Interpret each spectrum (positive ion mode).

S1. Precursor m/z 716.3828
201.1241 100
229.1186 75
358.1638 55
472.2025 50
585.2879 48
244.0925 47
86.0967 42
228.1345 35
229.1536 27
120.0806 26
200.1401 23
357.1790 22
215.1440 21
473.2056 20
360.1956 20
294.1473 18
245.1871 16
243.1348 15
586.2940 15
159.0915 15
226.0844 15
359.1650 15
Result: Small ions: 120.0806 C8H10N+, 86.0967 C5H12N+. Formula: undetermined. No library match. RT = 4.1 min

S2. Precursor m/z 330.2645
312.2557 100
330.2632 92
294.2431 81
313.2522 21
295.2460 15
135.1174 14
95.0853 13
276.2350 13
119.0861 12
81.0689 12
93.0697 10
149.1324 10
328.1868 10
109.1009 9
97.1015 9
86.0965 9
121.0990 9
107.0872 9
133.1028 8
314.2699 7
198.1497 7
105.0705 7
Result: C18H36NO4+; most likely C18H35NO4 as [M+H]+. No structure assigned. RT = 4.2 min

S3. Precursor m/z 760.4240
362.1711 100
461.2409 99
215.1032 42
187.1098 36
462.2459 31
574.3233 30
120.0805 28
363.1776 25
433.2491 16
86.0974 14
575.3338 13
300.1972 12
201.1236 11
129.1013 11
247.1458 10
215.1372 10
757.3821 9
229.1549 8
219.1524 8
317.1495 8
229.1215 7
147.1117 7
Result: Small ions: 120.0805 C8H10N+. Formula: undetermined. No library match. RT = 4.2 min

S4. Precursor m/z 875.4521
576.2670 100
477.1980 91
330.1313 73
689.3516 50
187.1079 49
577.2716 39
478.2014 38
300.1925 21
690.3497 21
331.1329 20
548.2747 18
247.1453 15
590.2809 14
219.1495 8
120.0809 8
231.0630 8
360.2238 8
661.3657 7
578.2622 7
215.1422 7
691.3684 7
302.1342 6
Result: Small ions: 120.0809 C8H10N+. Formula: undetermined. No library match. RT = 4.2 min

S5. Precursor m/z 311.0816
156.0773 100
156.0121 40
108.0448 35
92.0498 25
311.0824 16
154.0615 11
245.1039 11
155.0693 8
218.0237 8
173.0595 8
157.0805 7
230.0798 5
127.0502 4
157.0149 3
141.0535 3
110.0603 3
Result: Likely Sulfadimethoxine, COc1cc(NS(=O)(=O)c2ccc(N)cc2)nc(OC)n1 (C12H14N4O4S, [M+H]+). Likely class: Benzene and substituted derivatives. RT = 4.3 min.
Chance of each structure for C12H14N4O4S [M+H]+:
- Sulfadimethoxine, COc1cc(NS(=O)(=O)c2ccc(N)cc2)nc(OC)n1 (0.79)
- sulphamoprine, COc1cc(OC)nc(NS(=O)(=O)c2ccc(N)cc2)n1 (0.09)
- Sulfadoxine, COc1ncnc(NS(=O)(=O)c2ccc(N)cc2)c1OC (0.05)
- none of these (0.07)
Annotated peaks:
- 311.0824 C12H15N4O4S+ (precursor)
- 245.1039 C12H13N4O2+ loss of H2O2S
- 218.0237 C6H8N3O4S+ loss of C6H7N
- 156.0773 C6H10N3O2+
- 156.0121 C6H6NO2S+
- 154.0615 C6H8N3O2+
- 127.0502 C5H7N2O2+
- 108.0448 C6H6NO+
- 92.0498 C6H6N+

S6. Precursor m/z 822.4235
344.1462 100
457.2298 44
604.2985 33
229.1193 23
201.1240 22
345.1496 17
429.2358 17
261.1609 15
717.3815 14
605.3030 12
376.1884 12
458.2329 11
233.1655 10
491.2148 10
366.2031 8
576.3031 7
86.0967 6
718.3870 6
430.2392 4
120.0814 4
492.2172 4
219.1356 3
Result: C38H60N7O13+; most likely C38H59N7O13 as [M+H]+. No structure assigned. RT = 4.4 min.
Annotated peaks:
- 366.2031 C18H28N3O5+
- 261.1609 C15H21N2O2+
- 233.1655 C14H21N2O+
- 229.1193 C10H17N2O4+
- 201.1240 C9H17N2O3+
- 86.0967 C5H12N+

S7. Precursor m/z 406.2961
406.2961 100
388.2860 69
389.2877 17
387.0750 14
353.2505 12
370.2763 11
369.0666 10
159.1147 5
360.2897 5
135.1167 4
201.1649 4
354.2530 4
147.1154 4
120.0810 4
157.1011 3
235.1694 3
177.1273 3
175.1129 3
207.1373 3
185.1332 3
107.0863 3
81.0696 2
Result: C24H40NO4+; most likely C24H39NO4 as [M+H]+. No structure assigned. Likely class: Steroids and steroid derivatives. RT = 4.4 min.
Chance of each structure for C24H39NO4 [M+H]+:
- CC(CCC(=O)O)C1CCC2C3C(=NO)CC4CC(O)CCC4(C)C3CCC12C (0.13)
- CC(CCC(=O)O)C1CCC2C3NC(=O)CC4CC(O)CCC4(C)C3CCC12C (0.10)
- CC(CCC(=O)O)C1CCC2C3CCC4CC(O)CCC4(C)C3CC(=O)NC12C (0.06)
- CC(CCC(=O)O)C1CCC2C3C(N)C(=O)C4CC(O)CCC4(C)C3CCC12C (in silico) (0.06)
- CC(CCC(=O)O)C1CCC2C1(C)CCC1C3(C)CCC(O)CC3CC(=O)C12N (0.04)
- none of these (0.61)
Annotated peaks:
- 406.2961 C24H40NO4+ (precursor)
- 388.2860 C24H38NO3+ loss of H2O
- 370.2763 C24H36NO2+ loss of 2 H2O
- 360.2897 C23H38NO2+ loss of CH2O2
- 235.1694 C15H23O2+
- 201.1649 C15H21+
- 177.1273 C12H17O+
- 175.1129 C12H15O+
- 157.1011 C12H13+
- 135.1167 C10H15+
- 120.0810 C8H10N+

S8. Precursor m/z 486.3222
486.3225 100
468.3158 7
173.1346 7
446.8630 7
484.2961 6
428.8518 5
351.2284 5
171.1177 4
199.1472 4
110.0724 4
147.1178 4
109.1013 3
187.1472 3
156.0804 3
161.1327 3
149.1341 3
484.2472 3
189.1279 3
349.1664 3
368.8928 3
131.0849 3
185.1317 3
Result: Best ion formula, uncertain: C29H44NO5+. A better scan would help confirm this. RT = 4.6 min

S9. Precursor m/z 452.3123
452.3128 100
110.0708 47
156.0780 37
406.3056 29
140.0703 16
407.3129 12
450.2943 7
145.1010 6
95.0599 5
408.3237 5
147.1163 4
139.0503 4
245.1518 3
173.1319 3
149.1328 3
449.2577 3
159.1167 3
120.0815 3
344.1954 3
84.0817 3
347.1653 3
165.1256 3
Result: C24H42N3O5+; most likely C24H41N3O5 as [M+H]+. No structure assigned. A better scan would help confirm this. RT = 4.6 min.
Chance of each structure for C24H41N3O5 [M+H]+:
- O=C(O)CCCCCCCCCCCCCCCCC(=O)NC(Cc1cnc[nH]1)C(=O)O (in silico) (0.09)
- O=C(CCCCCCCC1OC1CCCCCCCCO)NC(Cc1cnc[nH]1)C(=O)O (in silico) (0.05)
- none of these (0.86)
Annotated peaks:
- 452.3128 C24H42N3O5+ (precursor)
- 408.3237 C23H42N3O3+ loss of CO2
- 159.1167 C12H15+
- 156.0780 C6H10N3O2+
- 149.1328 C11H17+
- 145.1010 C11H13+
- 140.0703 C7H10NO2+
- 139.0503 C6H7N2O2+
- 120.0815 C8H10N+
- 110.0708 C5H8N3+
- 95.0599 C5H7N2+
- 84.0817 C5H10N+

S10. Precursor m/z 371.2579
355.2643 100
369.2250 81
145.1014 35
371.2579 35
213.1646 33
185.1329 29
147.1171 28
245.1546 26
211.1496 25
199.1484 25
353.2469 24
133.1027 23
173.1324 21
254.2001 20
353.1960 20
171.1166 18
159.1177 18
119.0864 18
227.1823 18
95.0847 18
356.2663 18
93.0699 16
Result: Composition C24H35O3+; not identified further. RT = 4.8 min

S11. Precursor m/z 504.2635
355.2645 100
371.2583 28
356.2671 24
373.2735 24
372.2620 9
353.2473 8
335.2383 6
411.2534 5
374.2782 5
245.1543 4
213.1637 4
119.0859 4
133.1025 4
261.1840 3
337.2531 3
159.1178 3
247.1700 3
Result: Best ion formula, uncertain: C24H42NO8S+. A better scan would help confirm this. RT = 4.8 min

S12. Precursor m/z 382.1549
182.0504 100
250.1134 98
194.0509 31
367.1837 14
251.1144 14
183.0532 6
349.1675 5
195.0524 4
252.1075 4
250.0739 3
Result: Likely CSc1nc(NCC=C(C)C)c2ncn(C3OC(CO)C(O)C3O)c2n1 (C16H23N5O4S, [M+H]+). Likely class: Purine nucleosides. RT = 4.9 min.
Chance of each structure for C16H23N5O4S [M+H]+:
- CSc1nc(NCC=C(C)C)c2ncn(C3OC(CO)C(O)C3O)c2n1 (0.74)
- none of these (0.26)
Annotated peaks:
- 250.1134 C11H16N5S+
- 194.0509 C7H8N5S+
- 182.0504 C6H8N5S+

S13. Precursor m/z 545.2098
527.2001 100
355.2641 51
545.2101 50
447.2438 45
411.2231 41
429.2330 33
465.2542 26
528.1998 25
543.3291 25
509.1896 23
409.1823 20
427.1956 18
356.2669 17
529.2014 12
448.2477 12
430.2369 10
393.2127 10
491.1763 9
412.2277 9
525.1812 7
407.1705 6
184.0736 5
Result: Mass differences fit H2O to 527.2001, 2 H2O to 509.1896, SO3 to 465.2542. Formula: undetermined. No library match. RT = 4.9 min

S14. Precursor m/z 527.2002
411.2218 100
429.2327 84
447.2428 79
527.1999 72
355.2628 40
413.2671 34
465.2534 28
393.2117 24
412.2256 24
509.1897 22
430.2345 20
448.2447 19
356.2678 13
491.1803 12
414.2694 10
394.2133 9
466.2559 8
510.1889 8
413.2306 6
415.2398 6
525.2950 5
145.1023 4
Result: Mass differences fit H2O to 509.1897, 2 H2O to 491.1803, SO3 to 447.2428. Formula candidates: C23H35N4O6S2+, score 0.09. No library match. RT = 4.9 min

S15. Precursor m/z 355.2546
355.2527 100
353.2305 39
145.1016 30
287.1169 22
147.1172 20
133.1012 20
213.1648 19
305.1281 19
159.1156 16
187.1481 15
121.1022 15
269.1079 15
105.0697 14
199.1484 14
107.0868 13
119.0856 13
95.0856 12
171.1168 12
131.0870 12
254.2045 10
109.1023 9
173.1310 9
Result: Small ions: 147.1172 C11H15+, 145.1016 C11H13+, 133.1012 C10H13+, 121.1022 C9H13+, 119.0856 C9H11+, 105.0697 C8H9+, 95.0856 C7H11+. Formula: undetermined. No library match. RT = 5.0 min

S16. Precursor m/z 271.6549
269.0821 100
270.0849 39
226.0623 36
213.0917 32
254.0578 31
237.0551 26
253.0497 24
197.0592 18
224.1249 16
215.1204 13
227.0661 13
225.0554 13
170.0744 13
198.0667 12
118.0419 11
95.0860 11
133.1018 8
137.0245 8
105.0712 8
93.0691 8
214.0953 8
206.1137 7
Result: Formula: undetermined. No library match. RT = 5.1 min

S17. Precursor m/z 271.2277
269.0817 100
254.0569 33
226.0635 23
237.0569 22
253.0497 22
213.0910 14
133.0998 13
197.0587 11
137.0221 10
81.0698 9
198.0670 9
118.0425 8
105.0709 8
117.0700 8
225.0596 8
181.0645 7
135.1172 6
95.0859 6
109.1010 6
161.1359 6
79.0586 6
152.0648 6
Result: Best ion formula, uncertain: C16H31O3+. Another ion of the same compound would help confirm this. Much of the strong signal is not assigned to this ion. RT = 5.2 min

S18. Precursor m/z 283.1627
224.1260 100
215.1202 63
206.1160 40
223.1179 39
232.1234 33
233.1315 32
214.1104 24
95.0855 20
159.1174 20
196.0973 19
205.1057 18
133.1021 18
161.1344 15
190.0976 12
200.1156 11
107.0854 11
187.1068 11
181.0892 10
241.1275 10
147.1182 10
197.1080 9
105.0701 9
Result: Small ions: 95.0855 C7H11+. Formula: undetermined. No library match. RT = 5.3 min

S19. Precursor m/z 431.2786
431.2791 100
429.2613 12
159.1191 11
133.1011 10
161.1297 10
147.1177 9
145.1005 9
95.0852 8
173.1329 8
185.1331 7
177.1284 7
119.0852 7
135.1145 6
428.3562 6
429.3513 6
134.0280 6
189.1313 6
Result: Composition C24H40NaO5+; not identified further. Likely class: Steroids and steroid derivatives. A better scan would help confirm this. RT = 5.3 min.
Annotated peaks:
- 431.2791 C24H40NaO5+ (precursor)
- 185.1331 C14H17+
- 177.1284 C12H17O+
- 173.1329 C13H17+
- 147.1177 C11H15+
- 133.1011 C10H13+
- 119.0852 C9H11+
- 95.0852 C7H11+

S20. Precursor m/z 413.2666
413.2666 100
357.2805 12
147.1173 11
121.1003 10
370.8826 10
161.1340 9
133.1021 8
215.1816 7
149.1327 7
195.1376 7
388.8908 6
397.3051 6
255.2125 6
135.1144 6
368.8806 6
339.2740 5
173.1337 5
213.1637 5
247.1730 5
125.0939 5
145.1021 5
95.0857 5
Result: Best ion formula, uncertain: C24H38NaO4+. Likely class: Steroids and steroid derivatives. RT = 5.7 min.
Chance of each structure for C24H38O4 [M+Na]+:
- Apocholic acid, CC(CCC(=O)O)C1CCC2=C3CCC4CC(O)CCC4(C)C3CC(O)C21C (0.47)
- none of these (0.53)
Annotated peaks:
- 413.2666 C24H38NaO4+ (precursor)
- 255.2125 C19H27+
- 213.1637 C16H21+
- 195.1376 C12H19O2+
- 173.1337 C13H17+
- 161.1340 C12H17+
- 149.1327 C11H17+
- 147.1173 C11H15+
- 145.1021 C11H13+
- 133.1021 C10H13+
- 125.0939 C6H14NaO+
- 95.0857 C7H11+

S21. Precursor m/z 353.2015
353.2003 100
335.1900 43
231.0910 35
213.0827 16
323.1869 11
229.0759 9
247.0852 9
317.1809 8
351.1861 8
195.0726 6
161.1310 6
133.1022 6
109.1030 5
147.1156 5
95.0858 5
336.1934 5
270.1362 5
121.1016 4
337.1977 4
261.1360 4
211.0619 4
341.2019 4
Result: Mass differences fit H2O to 335.1900, 2 H2O to 317.1809. Formula candidates: C17H29N4O2S+, score 0.60. If right, neutral C17H28N4O2S, [M+H]+. If C17H29N4O2S+: fragment formulas: 335.1900 C17H27N4OS+, 317.1809 C17H25N4S+, 261.1360 C13H17N4O2+, 231.0910 C8H15N4O2S+, 229.0759 C8H13N4O2S+, 133.1022 C10H13+, 121.1016 C9H13+, 95.0858 C7H11+. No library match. RT = 5.9 min

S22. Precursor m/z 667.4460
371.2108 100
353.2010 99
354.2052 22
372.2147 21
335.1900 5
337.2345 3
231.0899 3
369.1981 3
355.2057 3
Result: Formula candidates: C36H64N2O7P+, score 0.24. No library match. RT = 5.9 min

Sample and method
Source: Mus musculus
MS platform: maXis
Preparation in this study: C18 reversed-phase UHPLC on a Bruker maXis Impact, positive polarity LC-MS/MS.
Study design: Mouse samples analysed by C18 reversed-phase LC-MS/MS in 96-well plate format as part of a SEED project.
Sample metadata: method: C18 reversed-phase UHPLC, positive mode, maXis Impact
Project: SEED - select analysis files
